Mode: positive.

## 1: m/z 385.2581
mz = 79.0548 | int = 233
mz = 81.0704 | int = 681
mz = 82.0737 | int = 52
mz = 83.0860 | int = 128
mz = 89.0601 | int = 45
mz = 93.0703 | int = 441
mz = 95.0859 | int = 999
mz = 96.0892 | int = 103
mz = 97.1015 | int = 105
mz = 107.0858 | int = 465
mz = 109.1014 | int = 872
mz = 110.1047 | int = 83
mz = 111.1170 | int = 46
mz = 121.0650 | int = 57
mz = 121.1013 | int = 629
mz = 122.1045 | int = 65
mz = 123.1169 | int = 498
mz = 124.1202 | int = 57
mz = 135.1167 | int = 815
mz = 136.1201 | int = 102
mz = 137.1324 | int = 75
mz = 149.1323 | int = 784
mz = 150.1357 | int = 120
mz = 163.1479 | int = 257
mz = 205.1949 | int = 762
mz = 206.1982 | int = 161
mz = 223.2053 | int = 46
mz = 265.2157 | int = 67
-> Likely formula C21H36O6 ([M+H]+, ion C21H37O6+). Confidence 0.83. Observed at 319 s.
Peak assignments: m/z 79.0548 C6H7+; m/z 81.0704 C6H9+; m/z 83.0860 C6H11+; m/z 93.0703 C7H9+; m/z 95.0859 C7H11+; m/z 97.1015 C7H13+; m/z 107.0858 C8H11+; m/z 109.1014 C8H13+; m/z 111.1170 C8H15+; m/z 121.0650 C8H9O+; m/z 121.1013 C9H13+; m/z 123.1169 C9H15+; m/z 135.1167 C10H15+; m/z 137.1324 C10H17+; m/z 149.1323 C11H17+; m/z 163.1479 C12H19+; m/z 205.1949 C15H25+; m/z 223.2053 C15H27O+; m/z 265.2157 C17H29O2+

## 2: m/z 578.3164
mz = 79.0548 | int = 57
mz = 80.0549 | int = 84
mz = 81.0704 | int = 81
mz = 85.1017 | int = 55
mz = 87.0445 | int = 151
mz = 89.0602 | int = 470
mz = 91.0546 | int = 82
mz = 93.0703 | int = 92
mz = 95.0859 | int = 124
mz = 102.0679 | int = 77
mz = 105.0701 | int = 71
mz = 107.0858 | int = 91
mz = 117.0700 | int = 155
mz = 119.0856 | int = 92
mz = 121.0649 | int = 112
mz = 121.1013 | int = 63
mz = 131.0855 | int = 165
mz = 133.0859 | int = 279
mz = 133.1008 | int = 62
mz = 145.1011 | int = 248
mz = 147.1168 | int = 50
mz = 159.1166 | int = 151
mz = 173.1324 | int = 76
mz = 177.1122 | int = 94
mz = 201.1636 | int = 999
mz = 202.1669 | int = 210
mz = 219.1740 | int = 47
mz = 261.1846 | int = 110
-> Best ion formula, uncertain: C27H48NO12+. Confidence 0.69. Observed at 306 s.
Peak assignments: m/z 79.0548 C6H7+; m/z 81.0704 C6H9+; m/z 85.1017 C6H13+; m/z 87.0445 C4H7O2+; m/z 89.0602 C4H9O2+; m/z 91.0546 C7H7+; m/z 93.0703 C7H9+; m/z 95.0859 C7H11+; m/z 105.0701 C8H9+; m/z 107.0858 C8H11+; m/z 117.0700 C9H9+; m/z 119.0856 C9H11+; m/z 121.0649 C8H9O+; m/z 121.1013 C9H13+; m/z 131.0855 C10H11+; m/z 145.1011 C11H13+; m/z 147.1168 C11H15+; m/z 159.1166 C12H15+; m/z 173.1324 C13H17+; m/z 201.1636 C15H21+; m/z 219.1740 C15H23O+; m/z 261.1846 C17H25O2+

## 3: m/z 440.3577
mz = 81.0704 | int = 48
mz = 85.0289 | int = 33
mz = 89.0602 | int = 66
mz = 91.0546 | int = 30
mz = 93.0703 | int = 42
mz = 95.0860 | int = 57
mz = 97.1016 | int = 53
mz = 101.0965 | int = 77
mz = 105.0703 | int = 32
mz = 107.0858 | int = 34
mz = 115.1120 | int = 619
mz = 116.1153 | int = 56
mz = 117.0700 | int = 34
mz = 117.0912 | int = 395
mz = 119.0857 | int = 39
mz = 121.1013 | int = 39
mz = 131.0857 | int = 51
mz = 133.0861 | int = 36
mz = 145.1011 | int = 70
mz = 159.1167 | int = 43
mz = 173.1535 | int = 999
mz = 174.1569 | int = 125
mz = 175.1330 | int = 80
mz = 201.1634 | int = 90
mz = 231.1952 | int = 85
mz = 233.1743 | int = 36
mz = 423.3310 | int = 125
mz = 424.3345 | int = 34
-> Likely formula C22H46O7 ([M+NH4]+, ion C22H50NO7+). Class: Organooxygen compounds. This scan alone may not settle the call. Confidence 0.85. Observed at 302 s.
Structure candidates for C22H46O7 [M+NH4]+, most likely first: CCCCCCCCCCOCCOCCOCCOCCOCCOCCO (0.37); CC(C)CCCCCCCOCCOCCOCCOCCOCCOCCO (0.05); none of these (0.58)
Peak assignments: m/z 81.0704 C6H9+; m/z 89.0602 C4H9O2+; m/z 93.0703 C7H9+; m/z 95.0860 C7H11+; m/z 97.1016 C7H13+; m/z 101.0965 C6H13O+; m/z 115.1120 C7H15O+; m/z 117.0912 C6H13O2+; m/z 131.0857 C10H11+; m/z 145.1011 C11H13+; m/z 159.1167 C12H15+; m/z 173.1535 C10H21O2+; m/z 175.1330 C9H19O3+; m/z 201.1634 C15H21+; m/z 231.1952 C13H27O3+; m/z 423.3310 C22H47O7+

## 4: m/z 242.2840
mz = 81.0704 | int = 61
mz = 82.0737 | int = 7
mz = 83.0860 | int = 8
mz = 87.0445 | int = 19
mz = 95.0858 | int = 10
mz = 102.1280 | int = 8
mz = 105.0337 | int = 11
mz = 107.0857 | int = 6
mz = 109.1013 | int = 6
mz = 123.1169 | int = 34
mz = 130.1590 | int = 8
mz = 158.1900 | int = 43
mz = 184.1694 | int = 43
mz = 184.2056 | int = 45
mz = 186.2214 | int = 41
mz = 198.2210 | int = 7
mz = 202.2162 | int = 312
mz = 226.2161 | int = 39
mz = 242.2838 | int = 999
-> The ion is C16H36N+. Observed at 291 s.

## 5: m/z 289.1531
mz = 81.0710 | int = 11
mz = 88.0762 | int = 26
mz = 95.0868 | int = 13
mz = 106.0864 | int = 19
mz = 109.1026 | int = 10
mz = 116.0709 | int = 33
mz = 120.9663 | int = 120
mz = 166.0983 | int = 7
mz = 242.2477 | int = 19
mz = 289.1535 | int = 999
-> By mass alone: 116.0709 C5H10NO2+, 106.0864 C4H12NO2+, 95.0868 C7H11+, 88.0762 C4H10NO+, 81.0710 C6H9+. Observed at 286 s.

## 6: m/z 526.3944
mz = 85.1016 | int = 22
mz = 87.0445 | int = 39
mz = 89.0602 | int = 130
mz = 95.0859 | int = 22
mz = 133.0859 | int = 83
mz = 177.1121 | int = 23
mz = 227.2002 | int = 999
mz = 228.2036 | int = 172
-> [M+NH4]+ of C26H52O9; probably CCCCCCCCCCCC(=O)OCCOCCOCCOCCOCCOCCOCCO or a near isomer. Class: Fatty Acyls. Confidence 0.72. Observed at 321 s.
Structure candidates for C26H52O9 [M+NH4]+, most likely first: CCCCCCCCCCCC(=O)OCCOCCOCCOCCOCCOCCOCCO (0.72); none of these (0.28)
Peak assignments: m/z 89.0602 C4H9O2+; m/z 227.2002 C14H27O2+

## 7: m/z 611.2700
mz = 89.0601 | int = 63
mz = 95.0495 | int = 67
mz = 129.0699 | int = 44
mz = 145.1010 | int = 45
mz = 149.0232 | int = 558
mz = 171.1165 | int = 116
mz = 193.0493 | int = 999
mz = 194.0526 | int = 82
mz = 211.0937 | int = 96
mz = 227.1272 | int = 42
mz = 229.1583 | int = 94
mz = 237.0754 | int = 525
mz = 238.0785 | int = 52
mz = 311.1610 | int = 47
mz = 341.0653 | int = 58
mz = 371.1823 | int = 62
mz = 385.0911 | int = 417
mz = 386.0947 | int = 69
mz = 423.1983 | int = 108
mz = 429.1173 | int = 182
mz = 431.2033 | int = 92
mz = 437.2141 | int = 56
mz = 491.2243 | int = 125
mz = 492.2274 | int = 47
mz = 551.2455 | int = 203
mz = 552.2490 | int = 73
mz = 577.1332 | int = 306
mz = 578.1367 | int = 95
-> Likely formula C28H44O13 ([M+Na]+, ion C28H44NaO13+). Another ion of the same compound would help confirm this. Confidence 0.75. Observed at 282 s.
Peak assignments: m/z 89.0601 C4H9O2+; m/z 95.0495 C6H7O+; m/z 129.0699 C10H9+; m/z 145.1010 C11H13+; m/z 149.0232 C8H5O3+; m/z 171.1165 C13H15+; m/z 193.0493 C10H9O4+; m/z 211.0937 C9H16NaO4+; m/z 311.1610 C18H24NaO3+; m/z 371.1823 C20H28NaO5+; m/z 423.1983 C20H32NaO8+; m/z 431.2033 C22H32NaO7+; m/z 437.2141 C21H34NaO8+; m/z 491.2243 C24H36NaO9+; m/z 551.2455 C26H40NaO11+

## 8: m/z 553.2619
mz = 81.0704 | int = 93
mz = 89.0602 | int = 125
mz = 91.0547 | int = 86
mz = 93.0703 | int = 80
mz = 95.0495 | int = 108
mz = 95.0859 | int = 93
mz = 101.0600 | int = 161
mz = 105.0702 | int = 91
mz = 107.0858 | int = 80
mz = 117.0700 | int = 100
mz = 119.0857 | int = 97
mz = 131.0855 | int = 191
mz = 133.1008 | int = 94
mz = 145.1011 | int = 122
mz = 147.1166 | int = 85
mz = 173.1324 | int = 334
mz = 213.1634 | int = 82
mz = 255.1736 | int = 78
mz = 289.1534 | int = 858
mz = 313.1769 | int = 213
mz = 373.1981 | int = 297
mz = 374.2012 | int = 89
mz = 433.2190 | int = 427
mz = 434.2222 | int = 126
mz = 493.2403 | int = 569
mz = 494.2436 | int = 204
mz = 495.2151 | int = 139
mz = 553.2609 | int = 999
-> Likely formula C26H42O11 ([M+Na]+, ion C26H42NaO11+). This scan alone may not settle the call. Confidence 0.87. Observed at 289 s.
Peak assignments: m/z 81.0704 C6H9+; m/z 89.0602 C4H9O2+; m/z 91.0547 C7H7+; m/z 93.0703 C7H9+; m/z 95.0495 C6H7O+; m/z 95.0859 C7H11+; m/z 101.0600 C5H9O2+; m/z 105.0702 C8H9+; m/z 107.0858 C8H11+; m/z 117.0700 C9H9+; m/z 119.0857 C9H11+; m/z 131.0855 C10H11+; m/z 145.1011 C11H13+; m/z 147.1166 C11H15+; m/z 173.1324 C13H17+; m/z 213.1634 C16H21+; m/z 313.1769 C18H26NaO3+; m/z 373.1981 C20H30NaO5+; m/z 433.2190 C22H34NaO7+; m/z 493.2403 C24H38NaO9+; m/z 553.2609 C26H42NaO11+ (precursor)

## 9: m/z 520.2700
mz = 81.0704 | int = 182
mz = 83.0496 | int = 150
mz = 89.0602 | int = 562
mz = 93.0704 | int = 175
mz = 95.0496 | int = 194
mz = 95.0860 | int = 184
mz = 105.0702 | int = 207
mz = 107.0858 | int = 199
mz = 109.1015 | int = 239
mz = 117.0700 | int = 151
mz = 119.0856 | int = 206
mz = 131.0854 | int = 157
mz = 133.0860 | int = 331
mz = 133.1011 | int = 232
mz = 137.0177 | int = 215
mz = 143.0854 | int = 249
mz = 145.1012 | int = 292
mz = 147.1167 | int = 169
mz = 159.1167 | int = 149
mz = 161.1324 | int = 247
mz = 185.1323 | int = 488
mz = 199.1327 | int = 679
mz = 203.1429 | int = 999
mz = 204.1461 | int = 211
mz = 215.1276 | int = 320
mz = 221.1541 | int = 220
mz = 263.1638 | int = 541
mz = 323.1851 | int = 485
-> By mass alone: 161.1324 C12H17+, 159.1167 C12H15+, 147.1167 C11H15+, 145.1012 C11H13+, 143.0854 C11H11+, 131.0854 C10H11+, 119.0856 C9H11+, 117.0700 C9H9+, 109.1015 C8H13+, 107.0858 C8H11+, 105.0702 C8H9+, 95.0860 C7H11+, 93.0704 C7H9+, 89.0602 C4H9O2+, 81.0704 C6H9+. Commonly read as 89.0602 (polyethylene glycol unit), though other structures fit. Observed at 282 s.

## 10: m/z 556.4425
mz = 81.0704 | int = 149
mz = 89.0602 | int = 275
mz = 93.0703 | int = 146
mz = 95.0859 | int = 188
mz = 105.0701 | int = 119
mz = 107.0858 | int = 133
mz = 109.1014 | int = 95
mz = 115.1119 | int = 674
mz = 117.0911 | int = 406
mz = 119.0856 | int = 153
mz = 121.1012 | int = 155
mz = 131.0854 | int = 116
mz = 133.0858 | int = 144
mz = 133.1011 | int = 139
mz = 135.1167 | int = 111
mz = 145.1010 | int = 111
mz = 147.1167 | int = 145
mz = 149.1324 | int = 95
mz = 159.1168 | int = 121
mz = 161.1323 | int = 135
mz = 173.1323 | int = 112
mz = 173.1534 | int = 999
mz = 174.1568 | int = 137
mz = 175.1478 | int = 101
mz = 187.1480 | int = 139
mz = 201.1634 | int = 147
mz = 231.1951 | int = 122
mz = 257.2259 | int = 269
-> Tentatively Octaethylene glycol monododecyl ether, CCCCCCCCCCCCOCCOCCOCCOCCOCCOCCOCCOCCO or a related isomer (C28H58O9, [M+NH4]+). Class: Organooxygen compounds. This scan alone may not settle the call. Confidence 0.52. Observed at 319 s.
Structure candidates for C28H58O9 [M+NH4]+, most likely first: Octaethylene glycol monododecyl ether, CCCCCCCCCCCCOCCOCCOCCOCCOCCOCCOCCOCCO (0.52); none of these (0.48)
Peak assignments: m/z 81.0704 C6H9+; m/z 89.0602 C4H9O2+; m/z 93.0703 C7H9+; m/z 95.0859 C7H11+; m/z 105.0701 C8H9+; m/z 107.0858 C8H11+; m/z 109.1014 C8H13+; m/z 115.1119 C7H15O+; m/z 117.0911 C6H13O2+; m/z 119.0856 C9H11+; m/z 121.1012 C9H13+; m/z 131.0854 C10H11+; m/z 135.1167 C10H15+; m/z 145.1010 C11H13+; m/z 147.1167 C11H15+; m/z 149.1324 C11H17+; m/z 159.1168 C12H15+; m/z 161.1323 C12H17+; m/z 173.1323 C13H17+; m/z 173.1534 C10H21O2+; m/z 175.1478 C13H19+; m/z 187.1480 C14H19+; m/z 201.1634 C15H21+; m/z 231.1951 C13H27O3+; m/z 257.2259 C19H29+

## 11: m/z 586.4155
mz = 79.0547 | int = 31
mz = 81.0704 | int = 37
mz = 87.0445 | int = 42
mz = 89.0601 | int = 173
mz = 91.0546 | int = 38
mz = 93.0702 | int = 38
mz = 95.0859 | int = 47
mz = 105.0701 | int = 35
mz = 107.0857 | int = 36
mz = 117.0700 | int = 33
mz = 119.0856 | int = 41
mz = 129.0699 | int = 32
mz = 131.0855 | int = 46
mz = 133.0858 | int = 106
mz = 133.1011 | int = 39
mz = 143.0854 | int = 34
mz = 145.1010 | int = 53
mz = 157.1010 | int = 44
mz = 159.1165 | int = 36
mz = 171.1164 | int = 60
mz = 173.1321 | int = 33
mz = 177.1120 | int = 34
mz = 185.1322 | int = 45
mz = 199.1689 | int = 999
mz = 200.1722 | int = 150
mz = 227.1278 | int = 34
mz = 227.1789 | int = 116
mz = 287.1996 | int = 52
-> Likely CCCCCCCCCC(=O)OCCOCCOCCOCCOCCOCCOCCOCCOCCO (C28H56O11, [M+NH4]+). Confidence 0.71. Observed at 303 s.
Structure candidates for C28H56O11 [M+NH4]+, most likely first: CCCCCCCCCC(=O)OCCOCCOCCOCCOCCOCCOCCOCCOCCO (0.71); none of these (0.29)
Peak assignments: m/z 87.0445 C4H7O2+; m/z 89.0601 C4H9O2+ (*CCOCCO); m/z 95.0859 C7H11+; m/z 119.0856 C9H11+; m/z 131.0855 C10H11+; m/z 145.1010 C11H13+; m/z 157.1010 C12H13+; m/z 171.1164 C13H15+; m/z 185.1322 C14H17+; m/z 199.1689 C12H23O2+ (*CCOC(=O)CCCCCCCCC); m/z 227.1789 C17H23+; m/z 287.1996 C19H27O2+

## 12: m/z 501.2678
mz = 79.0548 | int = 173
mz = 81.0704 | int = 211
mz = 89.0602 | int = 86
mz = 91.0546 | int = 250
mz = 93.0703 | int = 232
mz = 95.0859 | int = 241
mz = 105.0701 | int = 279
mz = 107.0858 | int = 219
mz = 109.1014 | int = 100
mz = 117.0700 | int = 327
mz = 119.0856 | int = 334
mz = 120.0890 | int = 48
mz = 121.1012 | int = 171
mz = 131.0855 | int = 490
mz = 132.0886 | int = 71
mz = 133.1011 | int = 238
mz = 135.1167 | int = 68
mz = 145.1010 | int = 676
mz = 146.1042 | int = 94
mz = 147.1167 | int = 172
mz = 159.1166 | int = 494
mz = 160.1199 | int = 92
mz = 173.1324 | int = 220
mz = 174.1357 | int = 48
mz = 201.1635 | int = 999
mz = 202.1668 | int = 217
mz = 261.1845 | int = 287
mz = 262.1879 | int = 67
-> Likely formula C25H40O10 ([M+H]+, ion C25H41O10+). Confidence 0.79. Observed at 301 s.
Peak assignments: m/z 79.0548 C6H7+; m/z 81.0704 C6H9+; m/z 89.0602 C4H9O2+; m/z 91.0546 C7H7+; m/z 93.0703 C7H9+; m/z 95.0859 C7H11+; m/z 105.0701 C8H9+; m/z 107.0858 C8H11+; m/z 109.1014 C8H13+; m/z 117.0700 C9H9+; m/z 119.0856 C9H11+; m/z 121.1012 C9H13+; m/z 131.0855 C10H11+; m/z 135.1167 C10H15+; m/z 145.1010 C11H13+; m/z 147.1167 C11H15+; m/z 159.1166 C12H15+; m/z 173.1324 C13H17+; m/z 201.1635 C15H21+; m/z 261.1845 C17H25O2+

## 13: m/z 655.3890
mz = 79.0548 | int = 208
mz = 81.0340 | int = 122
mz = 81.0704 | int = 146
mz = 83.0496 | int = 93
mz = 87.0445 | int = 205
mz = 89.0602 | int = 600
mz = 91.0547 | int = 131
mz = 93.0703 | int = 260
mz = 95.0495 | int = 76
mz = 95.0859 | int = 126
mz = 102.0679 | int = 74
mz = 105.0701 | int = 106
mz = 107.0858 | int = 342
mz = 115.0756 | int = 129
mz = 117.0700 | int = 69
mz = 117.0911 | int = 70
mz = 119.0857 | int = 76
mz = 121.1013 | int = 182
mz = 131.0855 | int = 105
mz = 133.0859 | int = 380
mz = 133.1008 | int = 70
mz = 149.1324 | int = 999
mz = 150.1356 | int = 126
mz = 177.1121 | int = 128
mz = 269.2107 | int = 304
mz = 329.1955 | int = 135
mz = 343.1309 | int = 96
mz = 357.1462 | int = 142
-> By mass alone: 149.1324 C11H17+, 131.0855 C10H11+, 121.1013 C9H13+, 119.0857 C9H11+, 117.0700 C9H9+, 107.0858 C8H11+, 105.0701 C8H9+, 95.0859 C7H11+, 93.0703 C7H9+, 91.0547 C7H7+, 89.0602 C4H9O2+, 87.0445 C4H7O2+, 81.0704 C6H9+, 79.0548 C6H7+. Commonly read as 89.0602 (polyethylene glycol unit), though other structures fit. Ranked ion formulas (unconfirmed): C35H61O7P2+ 0.35; C31H59O14+ 0.35. Observed at 295 s.

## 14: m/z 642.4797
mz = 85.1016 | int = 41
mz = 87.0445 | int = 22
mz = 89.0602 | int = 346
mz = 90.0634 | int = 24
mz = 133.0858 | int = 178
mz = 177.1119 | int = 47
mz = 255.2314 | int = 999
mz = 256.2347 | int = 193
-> Tentatively CCCCCCCCCCCCCC(=O)OCCOCCOCCOCCOCCOCCOCCOCCOCCO or a related isomer (C32H64O11, [M+NH4]+). Class: Fatty Acyls. Confidence 0.69. Observed at 334 s.
Structure candidates for C32H64O11 [M+NH4]+, most likely first: CCCCCCCCCCCCCC(=O)OCCOCCOCCOCCOCCOCCOCCOCCOCCO (0.69); none of these (0.31)
Peak assignments: m/z 85.1016 C6H13+; m/z 89.0602 C4H9O2+; m/z 255.2314 C16H31O2+

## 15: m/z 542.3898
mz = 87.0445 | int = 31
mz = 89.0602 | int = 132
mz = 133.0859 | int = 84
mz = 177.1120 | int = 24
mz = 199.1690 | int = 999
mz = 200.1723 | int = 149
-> Likely CCCCCCCCCC(=O)OCCOCCOCCOCCOCCOCCOCCOCCO (C26H52O10, [M+NH4]+). Confidence 0.71. Observed at 303 s.
Structure candidates for C26H52O10 [M+NH4]+, most likely first: CCCCCCCCCC(=O)OCCOCCOCCOCCOCCOCCOCCOCCO (0.71); none of these (0.29)
Peak assignments: m/z 89.0602 C4H9O2+ (*CCOCCO); m/z 199.1690 C12H23O2+ (*CCOC(=O)CCCCCCCCC)

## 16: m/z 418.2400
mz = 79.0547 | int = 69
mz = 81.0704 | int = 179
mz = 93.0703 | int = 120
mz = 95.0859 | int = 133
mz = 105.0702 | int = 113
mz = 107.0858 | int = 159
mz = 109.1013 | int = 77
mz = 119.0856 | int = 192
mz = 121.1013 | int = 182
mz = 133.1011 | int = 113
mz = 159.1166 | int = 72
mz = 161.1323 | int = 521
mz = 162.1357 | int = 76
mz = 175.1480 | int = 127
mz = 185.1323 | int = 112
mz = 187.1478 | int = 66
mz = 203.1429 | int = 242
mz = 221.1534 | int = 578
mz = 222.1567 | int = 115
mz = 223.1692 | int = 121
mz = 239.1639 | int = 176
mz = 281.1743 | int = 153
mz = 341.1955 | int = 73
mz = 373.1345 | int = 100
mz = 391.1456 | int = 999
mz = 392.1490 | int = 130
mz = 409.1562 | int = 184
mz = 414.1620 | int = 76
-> Likely formula C20H32O8 ([M+NH4]+, ion C20H36NO8+). Confidence 0.94. Observed at 287 s.
Peak assignments: m/z 79.0547 C6H7+; m/z 81.0704 C6H9+; m/z 93.0703 C7H9+; m/z 95.0859 C7H11+; m/z 105.0702 C8H9+; m/z 107.0858 C8H11+; m/z 109.1013 C8H13+; m/z 119.0856 C9H11+; m/z 121.1013 C9H13+; m/z 159.1166 C12H15+; m/z 161.1323 C12H17+; m/z 175.1480 C13H19+; m/z 185.1323 C14H17+; m/z 187.1478 C14H19+; m/z 203.1429 C14H19O+; m/z 221.1534 C14H21O2+; m/z 223.1692 C14H23O2+; m/z 239.1639 C14H23O3+; m/z 281.1743 C16H25O4+; m/z 341.1955 C18H29O6+

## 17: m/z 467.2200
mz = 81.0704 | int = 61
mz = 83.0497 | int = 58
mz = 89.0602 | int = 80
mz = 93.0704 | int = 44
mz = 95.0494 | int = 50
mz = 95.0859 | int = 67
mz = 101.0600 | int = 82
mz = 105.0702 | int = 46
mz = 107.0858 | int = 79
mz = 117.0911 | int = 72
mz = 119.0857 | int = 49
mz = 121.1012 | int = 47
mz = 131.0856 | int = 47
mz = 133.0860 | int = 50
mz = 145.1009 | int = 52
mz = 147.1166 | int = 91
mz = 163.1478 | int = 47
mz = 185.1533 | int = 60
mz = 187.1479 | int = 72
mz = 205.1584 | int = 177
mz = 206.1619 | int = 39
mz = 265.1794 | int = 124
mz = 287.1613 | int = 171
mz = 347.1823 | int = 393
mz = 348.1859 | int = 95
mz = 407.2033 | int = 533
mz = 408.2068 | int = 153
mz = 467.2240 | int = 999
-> By mass alone: 163.1478 C12H19+, 147.1166 C11H15+, 145.1009 C11H13+, 131.0856 C10H11+, 121.1012 C9H13+, 119.0857 C9H11+, 107.0858 C8H11+, 105.0702 C8H9+, 95.0859 C7H11+, 93.0704 C7H9+, 89.0602 C4H9O2+, 83.0497 C5H7O+, 81.0704 C6H9+. Commonly read as 89.0602 (polyethylene glycol unit), though other structures fit. Ranked ion formulas (unconfirmed): C31H31O4+ 0.24. Observed at 292 s.

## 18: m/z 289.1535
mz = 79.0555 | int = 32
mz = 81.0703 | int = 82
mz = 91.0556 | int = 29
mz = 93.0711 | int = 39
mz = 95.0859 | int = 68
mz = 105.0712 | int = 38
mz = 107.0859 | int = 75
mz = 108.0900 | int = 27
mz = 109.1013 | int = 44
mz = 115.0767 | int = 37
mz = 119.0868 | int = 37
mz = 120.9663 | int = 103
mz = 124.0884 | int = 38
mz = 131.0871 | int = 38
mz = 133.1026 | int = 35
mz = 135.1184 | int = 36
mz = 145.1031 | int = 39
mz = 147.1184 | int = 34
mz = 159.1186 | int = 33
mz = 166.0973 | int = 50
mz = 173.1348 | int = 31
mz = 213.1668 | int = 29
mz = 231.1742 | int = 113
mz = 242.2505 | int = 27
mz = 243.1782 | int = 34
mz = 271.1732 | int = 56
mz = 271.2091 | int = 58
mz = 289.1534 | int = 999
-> Best ion formula, uncertain: C16H21N2O3+. The call may need more than this one scan. Observed at 298 s.

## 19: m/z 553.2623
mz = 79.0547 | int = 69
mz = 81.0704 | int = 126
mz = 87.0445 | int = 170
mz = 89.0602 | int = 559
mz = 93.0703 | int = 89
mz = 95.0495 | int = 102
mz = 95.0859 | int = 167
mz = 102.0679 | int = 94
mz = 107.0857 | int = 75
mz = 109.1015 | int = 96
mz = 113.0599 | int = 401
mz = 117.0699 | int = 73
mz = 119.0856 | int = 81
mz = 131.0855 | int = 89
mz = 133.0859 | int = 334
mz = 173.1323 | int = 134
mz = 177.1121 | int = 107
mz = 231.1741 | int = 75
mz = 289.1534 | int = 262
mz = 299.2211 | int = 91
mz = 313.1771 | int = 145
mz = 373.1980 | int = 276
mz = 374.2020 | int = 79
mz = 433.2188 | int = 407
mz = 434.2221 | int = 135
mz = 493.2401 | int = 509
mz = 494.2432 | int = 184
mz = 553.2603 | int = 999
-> Likely formula C26H42O11 ([M+Na]+, ion C26H42NaO11+). This scan alone may not settle the call. Confidence 0.84. Observed at 295 s.
Peak assignments: m/z 79.0547 C6H7+; m/z 81.0704 C6H9+; m/z 87.0445 C4H7O2+; m/z 89.0602 C4H9O2+; m/z 93.0703 C7H9+; m/z 95.0495 C6H7O+; m/z 95.0859 C7H11+; m/z 107.0857 C8H11+; m/z 109.1015 C8H13+; m/z 113.0599 C6H9O2+; m/z 117.0699 C9H9+; m/z 119.0856 C9H11+; m/z 131.0855 C10H11+; m/z 173.1323 C13H17+; m/z 231.1741 C16H23O+; m/z 313.1771 C18H26NaO3+; m/z 373.1980 C20H30NaO5+; m/z 433.2188 C22H34NaO7+; m/z 493.2401 C24H38NaO9+; m/z 553.2603 C26H42NaO11+ (precursor)

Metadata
Organism or sample type: Homo sapiens
MS platform: Q Exactive
Preparation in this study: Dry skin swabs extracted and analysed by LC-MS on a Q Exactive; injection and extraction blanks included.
This injection: clinical group: pre rupture; time: 2 days since placement; material: skin swab, left hip (dry swab)
Project: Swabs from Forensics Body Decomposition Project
Tags: Corpse, Swab, Decomposition
